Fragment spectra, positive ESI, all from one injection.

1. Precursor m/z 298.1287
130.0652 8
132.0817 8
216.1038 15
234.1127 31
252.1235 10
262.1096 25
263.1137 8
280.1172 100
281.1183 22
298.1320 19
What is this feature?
Composition C14H20NO6+; not identified further. A better scan would help confirm this. Retention 1.5 min.
Fragment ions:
- 280.1172: C14H18NO5+
- 252.1235: C13H18NO4+
- 234.1127: C13H16NO3+
- 132.0817: C9H10N+
- 130.0652: C9H8N+

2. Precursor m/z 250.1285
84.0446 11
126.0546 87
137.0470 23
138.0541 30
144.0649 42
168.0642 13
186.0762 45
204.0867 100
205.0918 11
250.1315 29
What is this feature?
[M+H]+ of C10H19NO6; best candidate, uncertain: CCOC1OC(CO)C(O)C(O)C1NC(C)=O. Likely class: Organooxygen compounds. Retention 1.5 min.
Fragment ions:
- 204.0867: C8H14NO5+
- 186.0762: C8H12NO4+
- 144.0649: C6H10NO3+
- 138.0541: C7H8NO2+
- 137.0470: C7H7NO2+•
- 126.0546: C6H8NO2+
- 84.0446: C4H6NO+
Chance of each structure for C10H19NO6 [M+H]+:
- 60% CCOC1OC(CO)C(O)C(O)C1NC(C)=O
- 40% something else

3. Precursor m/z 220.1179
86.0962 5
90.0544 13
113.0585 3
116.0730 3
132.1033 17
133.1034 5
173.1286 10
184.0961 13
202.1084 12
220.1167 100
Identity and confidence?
Composition C9H18NO5+; not identified further. Retention 1.5 min.

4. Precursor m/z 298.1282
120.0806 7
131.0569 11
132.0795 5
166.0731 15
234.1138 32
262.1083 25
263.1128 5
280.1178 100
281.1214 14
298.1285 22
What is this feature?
Likely formula C14H19NO6 ([M+H]+, ion C14H20NO6+). Likely class: Carboxylic acids and derivatives. A better scan would help confirm this. Retention 1.5 min.
Fragment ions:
- 298.1285: precursor
- 280.1178: C14H18NO5+
- 262.1083: C14H16NO4+
- 120.0806: C8H10N+
Chance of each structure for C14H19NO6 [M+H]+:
- 13% O=C(O)C(Cc1ccccc1)NCC(=O)C(O)C(O)CO
- 87% something else

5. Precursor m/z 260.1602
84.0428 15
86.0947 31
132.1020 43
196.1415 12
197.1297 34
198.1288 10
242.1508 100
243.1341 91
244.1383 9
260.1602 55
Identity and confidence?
Likely formula C11H21N3O4 ([M+H]+, ion C11H22N3O4+). A better scan would help confirm this. Retention 1.5 min.
Fragment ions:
- 260.1602: precursor
- 243.1341: C11H19N2O4+
- 242.1508: C11H20N3O3+
- 132.1020: C6H14NO2+
Chance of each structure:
- 18% Pyroglutamylleucine, CC(C)CC(NC(=O)C1CCC(=O)N1)C(=O)O as [M+NH4]+
- 3% CC(C)CC(NC(=O)CCC(N)C(N)=O)C(=O)O as [M+H]+ (in silico)
- 79% something else

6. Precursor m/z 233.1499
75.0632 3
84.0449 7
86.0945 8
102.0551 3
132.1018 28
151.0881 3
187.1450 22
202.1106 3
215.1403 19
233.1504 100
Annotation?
Likely formula C10H20N2O4 ([M+H]+, ion C10H21N2O4+). Likely class: Carboxylic acids and derivatives. Retention 1.5 min.
Fragment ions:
- 233.1504: precursor
- 187.1450: C9H19N2O2+
- 132.1018: C6H14NO2+
- 102.0551: C4H8NO2+
- 84.0449: C4H6NO+

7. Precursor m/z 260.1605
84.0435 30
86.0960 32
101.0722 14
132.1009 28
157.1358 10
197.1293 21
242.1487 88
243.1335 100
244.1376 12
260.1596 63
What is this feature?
Likely formula C11H21N3O4 ([M+H]+, ion C11H22N3O4+). Likely class: Carboxylic acids and derivatives. A better scan would help confirm this. Retention 1.5 min.
Fragment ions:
- 260.1596: precursor
- 243.1335: C11H19N2O4+
- 197.1293: C10H17N2O2+
- 132.1009: C6H14NO2+
- 86.0960: C5H12N+
- 84.0435: C4H6NO+

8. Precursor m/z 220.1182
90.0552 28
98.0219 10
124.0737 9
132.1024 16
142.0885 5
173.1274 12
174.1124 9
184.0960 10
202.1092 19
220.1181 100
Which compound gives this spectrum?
[M+H]+ of C9H17NO5; best candidate, uncertain: pantothenic acid, CC(C)(CO)C(O)C(=O)NCCC(=O)O. Retention 1.5 min.

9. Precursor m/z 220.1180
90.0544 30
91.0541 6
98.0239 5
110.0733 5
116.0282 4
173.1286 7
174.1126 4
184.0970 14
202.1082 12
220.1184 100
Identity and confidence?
[M+H]+ of C9H17NO5; best candidate, uncertain: pantothenic acid, CC(C)(CO)C(O)C(=O)NCCC(=O)O. Retention 1.6 min.
Fragment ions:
- 220.1184: precursor
- 202.1082: C9H16NO4+
- 184.0970: C9H14NO3+
- 174.1126: C8H16NO3+
- 98.0239: C4H4NO2+
- 91.0541: C7H7+
- 90.0544: C3H8NO2+
Chance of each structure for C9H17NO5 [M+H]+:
- 58% pantothenic acid, CC(C)(CO)C(O)C(=O)NCCC(=O)O
- 42% something else

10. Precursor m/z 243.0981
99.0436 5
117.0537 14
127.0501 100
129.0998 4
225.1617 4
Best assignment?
Likely formula C10H14N2O5 ([M+H]+, ion C10H15N2O5+). A better scan would help confirm this. Retention 1.6 min.
Fragment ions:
- 127.0501: C5H7N2O2+
- 117.0537: C5H9O3+
- 99.0436: C5H7O2+

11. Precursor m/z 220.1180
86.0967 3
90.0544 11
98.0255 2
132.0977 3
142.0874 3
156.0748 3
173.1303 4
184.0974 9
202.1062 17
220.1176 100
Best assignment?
Composition C9H18NO5+; not identified further. A better scan would help confirm this. Retention 1.6 min.

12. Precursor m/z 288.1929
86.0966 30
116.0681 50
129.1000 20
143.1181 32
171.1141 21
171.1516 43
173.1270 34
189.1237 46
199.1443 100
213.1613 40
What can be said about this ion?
Tentative composition C13H26N3O4+. A better scan would help confirm this. Retention 1.6 min.

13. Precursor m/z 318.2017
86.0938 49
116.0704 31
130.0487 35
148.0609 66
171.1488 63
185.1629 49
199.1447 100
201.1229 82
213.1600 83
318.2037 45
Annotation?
Low-mass fragments fit 116.0704 C5H10NO2+. Retention 1.6 min.

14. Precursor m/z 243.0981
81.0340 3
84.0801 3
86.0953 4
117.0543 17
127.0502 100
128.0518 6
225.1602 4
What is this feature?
Likely Thymidine, Cc1cn(C2CC(O)C(CO)O2)c(=O)[nH]c1=O (C10H14N2O5, [M+H]+). Likely class: Pyrimidine nucleosides. Retention 1.6 min.
Fragment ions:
- 127.0502: C5H7N2O2+
- 117.0543: C5H9O3+
Chance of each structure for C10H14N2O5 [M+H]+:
- 76% Thymidine, Cc1cn(C2CC(O)C(CO)O2)c(=O)[nH]c1=O
- 4% CC=C1C(=O)NC(=O)N1C1CC(O)C(CO)O1
- 20% something else

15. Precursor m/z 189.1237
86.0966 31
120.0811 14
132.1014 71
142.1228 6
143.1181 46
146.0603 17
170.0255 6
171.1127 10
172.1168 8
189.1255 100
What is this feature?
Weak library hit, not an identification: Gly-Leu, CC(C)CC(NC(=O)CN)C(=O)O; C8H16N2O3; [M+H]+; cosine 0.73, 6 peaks. Formula candidates: C8H17N2O3+ (51% of fragment height). Top candidate: [M+H]+ of C8H16N2O3. If C8H17N2O3+: fragments: 171.1127 C8H15N2O2+, 143.1181 C7H15N2O+, 132.1014 C6H14NO2+, 86.0966 C5H12N+. Mass differences fit H2O to 171.1127, CH2O2 to 143.1181. Retention 1.6 min.

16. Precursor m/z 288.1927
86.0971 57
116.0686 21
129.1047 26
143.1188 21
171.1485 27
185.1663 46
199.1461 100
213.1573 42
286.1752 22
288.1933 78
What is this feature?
Tentative composition C13H26N3O4+. A better scan would help confirm this. Retention 1.6 min.

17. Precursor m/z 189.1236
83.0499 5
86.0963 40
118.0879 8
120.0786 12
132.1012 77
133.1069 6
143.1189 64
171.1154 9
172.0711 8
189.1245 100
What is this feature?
Tentatively Gly-Leu, CC(C)CC(NC(=O)CN)C(=O)O or a related isomer (C8H16N2O3, [M+H]+). Likely class: Carboxylic acids and derivatives. A better scan would help confirm this. Retention 1.6 min.
Fragment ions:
- 189.1245: precursor
- 132.1012: C6H14NO2+
- 86.0963: C5H12N+
- 83.0499: C5H7O+
Chance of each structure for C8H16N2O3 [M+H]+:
- 55% Gly-Leu, CC(C)CC(NC(=O)CN)C(=O)O
- 6% Gly-Ile, CCC(C)C(NC(=O)CN)C(=O)O
- 39% something else

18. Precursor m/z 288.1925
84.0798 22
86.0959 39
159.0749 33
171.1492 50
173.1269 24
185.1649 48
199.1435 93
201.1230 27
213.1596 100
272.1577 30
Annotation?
Likely formula C13H25N3O4 ([M+H]+, ion C13H26N3O4+). A better scan would help confirm this. Retention 1.6 min.
Fragment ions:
- 213.1596: C11H21N2O2+
- 201.1230: C9H17N2O3+
- 199.1435: C10H19N2O2+
- 185.1649: C10H21N2O+
- 171.1492: C9H19N2O+
- 86.0959: C5H12N+
- 84.0798: C5H10N+

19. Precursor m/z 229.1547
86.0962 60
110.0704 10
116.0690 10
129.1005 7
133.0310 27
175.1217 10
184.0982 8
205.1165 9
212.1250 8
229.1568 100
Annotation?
Low-mass fragments fit 86.0962 C5H12N+. Retention 1.6 min.

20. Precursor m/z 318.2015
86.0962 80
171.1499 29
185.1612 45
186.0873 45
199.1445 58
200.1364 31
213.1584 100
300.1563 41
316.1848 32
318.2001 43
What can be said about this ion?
Low-mass fragments fit 171.1499 C9H19N2O+, 86.0962 C5H12N+. Retention 1.6 min.

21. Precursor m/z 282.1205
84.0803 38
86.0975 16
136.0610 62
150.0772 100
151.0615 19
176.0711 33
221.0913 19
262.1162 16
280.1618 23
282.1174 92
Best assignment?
Formula candidates: C11H16N5O4+ (51% of fragment height). Mass differences fit C5H8O4 to 150.0772. Low-mass fragments fit 151.0615 C6H7N4O+, 150.0772 C6H8N5+, 84.0803 C5H10N+. Retention 1.6 min.

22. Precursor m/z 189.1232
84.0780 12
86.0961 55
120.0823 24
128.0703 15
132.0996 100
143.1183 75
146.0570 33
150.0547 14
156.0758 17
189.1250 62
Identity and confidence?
Mass differences fit CH2O2 to 143.1183. Low-mass fragments fit 143.1183 C7H15N2O+, 86.0961 C5H12N+. Retention 1.7 min.

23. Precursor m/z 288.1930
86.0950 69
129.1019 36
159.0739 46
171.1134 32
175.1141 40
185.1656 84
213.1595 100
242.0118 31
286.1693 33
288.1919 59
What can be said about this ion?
Composition C13H26N3O4+; not identified further. A better scan would help confirm this. Retention 1.7 min.

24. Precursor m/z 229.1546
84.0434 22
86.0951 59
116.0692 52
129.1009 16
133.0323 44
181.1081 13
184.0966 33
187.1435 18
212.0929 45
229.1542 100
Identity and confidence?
Composition C11H21N2O3+; not identified further. A better scan would help confirm this. Retention 1.7 min.

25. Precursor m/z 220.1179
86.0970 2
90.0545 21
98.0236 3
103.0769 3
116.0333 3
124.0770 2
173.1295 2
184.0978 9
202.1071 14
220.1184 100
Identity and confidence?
Likely pantothenic acid, CC(C)(CO)C(O)C(=O)NCCC(=O)O (C9H17NO5, [M+H]+). Likely class: Organooxygen compounds. A better scan would help confirm this. Retention 1.7 min.
Fragment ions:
- 220.1184: precursor
- 202.1071: C9H16NO4+
- 116.0333: C4H6NO3+
- 98.0236: C4H4NO2+
- 90.0545: C3H8NO2+
- 86.0970: C5H12N+
Chance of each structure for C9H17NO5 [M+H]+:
- 87% pantothenic acid, CC(C)(CO)C(O)C(=O)NCCC(=O)O
- 13% something else

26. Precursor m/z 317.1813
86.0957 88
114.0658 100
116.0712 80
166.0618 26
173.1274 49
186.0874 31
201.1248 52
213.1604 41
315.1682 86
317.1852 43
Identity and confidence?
Likely formula C13H24N4O5 ([M+H]+, ion C13H25N4O5+). A better scan would help confirm this. Retention 1.7 min.
Fragment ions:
- 317.1852: precursor
- 213.1604: C11H21N2O2+
- 186.0874: C7H12N3O3+
- 166.0618: C7H8N3O2+
- 116.0712: C5H10NO2+
- 114.0658: C4H8N3O+
- 86.0957: C5H12N+

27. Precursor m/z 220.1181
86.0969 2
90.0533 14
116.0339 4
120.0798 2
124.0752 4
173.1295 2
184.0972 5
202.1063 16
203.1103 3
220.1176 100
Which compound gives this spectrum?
Composition C9H18NO5+; not identified further. A better scan would help confirm this. Retention 1.7 min.

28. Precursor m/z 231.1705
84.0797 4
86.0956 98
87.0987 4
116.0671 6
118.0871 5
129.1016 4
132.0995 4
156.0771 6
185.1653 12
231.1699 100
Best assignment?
Likely ValylIsoleucine, CCC(C)C(NC(=O)C(N)C(C)C)C(=O)O or a close isomer (C11H22N2O3, [M+H]+). Likely class: Carboxylic acids and derivatives. A better scan would help confirm this. Retention 1.7 min.
Fragment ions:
- 231.1699: precursor
- 185.1653: C10H21N2O+
- 129.1016: C6H13N2O+
- 118.0871: C5H12NO2+
- 86.0956: C5H12N+

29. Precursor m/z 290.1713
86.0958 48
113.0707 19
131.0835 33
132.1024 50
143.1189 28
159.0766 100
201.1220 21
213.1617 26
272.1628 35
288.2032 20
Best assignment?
Formula candidates: C12H24N3O5+ (34% of fragment height). Low-mass fragments fit 159.0766 C6H11N2O3+, 132.1024 C6H14NO2+, 113.0707 C5H9N2O+, 86.0958 C5H12N+. Retention 1.7 min.

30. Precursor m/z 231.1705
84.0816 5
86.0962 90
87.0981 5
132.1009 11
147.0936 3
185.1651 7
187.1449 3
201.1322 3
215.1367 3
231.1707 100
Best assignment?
Likely formula C11H22N2O3 ([M+H]+, ion C11H23N2O3+). Likely class: Carboxylic acids and derivatives. A better scan would help confirm this. Retention 1.7 min.
Fragment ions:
- 231.1707: precursor
- 185.1651: C10H21N2O+
- 132.1009: C6H14NO2+
- 86.0962: C5H12N+
- 84.0816: C5H10N+
Chance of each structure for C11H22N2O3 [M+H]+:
- 30% CCCCNCC(=O)NC(C(=O)O)C(C)C
- 3% H-Ile-Val-OH, CCC(C)C(N)C(=O)NC(C(=O)O)C(C)C
- 3% Valylleucine, CC(C)CC(NC(=O)C(N)C(C)C)C(=O)O
- 64% something else

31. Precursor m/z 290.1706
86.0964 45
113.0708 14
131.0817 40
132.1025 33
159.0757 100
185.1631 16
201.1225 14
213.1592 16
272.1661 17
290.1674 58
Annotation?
Formula candidates: C12H24N3O5+ (55% of fragment height). Low-mass fragments fit 159.0757 C6H11N2O3+, 132.1025 C6H14NO2+, 131.0817 C5H11N2O2+, 113.0708 C5H9N2O+, 86.0964 C5H12N+. Retention 1.7 min.

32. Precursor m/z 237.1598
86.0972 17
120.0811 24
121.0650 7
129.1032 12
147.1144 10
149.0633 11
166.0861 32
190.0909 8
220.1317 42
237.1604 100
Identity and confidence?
Tentative composition C13H21N2O2+. Retention 1.7 min.

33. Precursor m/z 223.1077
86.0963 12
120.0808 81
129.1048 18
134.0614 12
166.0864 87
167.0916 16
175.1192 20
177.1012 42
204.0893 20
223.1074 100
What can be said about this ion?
Tentatively Glycyl-phenylalanine, NCC(=O)NC(Cc1ccccc1)C(=O)O or a related isomer (C11H14N2O3, [M+H]+). Likely class: Carboxylic acids and derivatives. A better scan would help confirm this. Retention 1.7 min.
Fragment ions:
- 223.1074: precursor
- 204.0893: C11H12N2O2+•
- 166.0864: C9H12NO2+
- 120.0808: C8H10N+
- 86.0963: C5H12N+
Chance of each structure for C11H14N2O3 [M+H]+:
- 54% Glycyl-phenylalanine, NCC(=O)NC(Cc1ccccc1)C(=O)O
- 46% something else

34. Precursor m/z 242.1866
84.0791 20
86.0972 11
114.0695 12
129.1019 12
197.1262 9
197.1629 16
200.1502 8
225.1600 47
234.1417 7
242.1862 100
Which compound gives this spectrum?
Tentative composition C12H24N3O2+. Retention 1.7 min.

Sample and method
Species: Mus musculus
Mass spectrometer: maXis
Preparation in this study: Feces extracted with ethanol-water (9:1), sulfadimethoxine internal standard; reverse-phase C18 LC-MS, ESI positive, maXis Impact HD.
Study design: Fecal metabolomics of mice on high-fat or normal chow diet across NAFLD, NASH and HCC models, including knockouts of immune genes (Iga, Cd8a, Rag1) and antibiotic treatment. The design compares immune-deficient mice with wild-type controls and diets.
Time: 2-3 months
Antibiotics: none
Method: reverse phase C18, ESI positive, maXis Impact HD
Material: feces
Extract: ethanol-water (9:1)
Strain: FVB
Treatment: normal chow diet
Study: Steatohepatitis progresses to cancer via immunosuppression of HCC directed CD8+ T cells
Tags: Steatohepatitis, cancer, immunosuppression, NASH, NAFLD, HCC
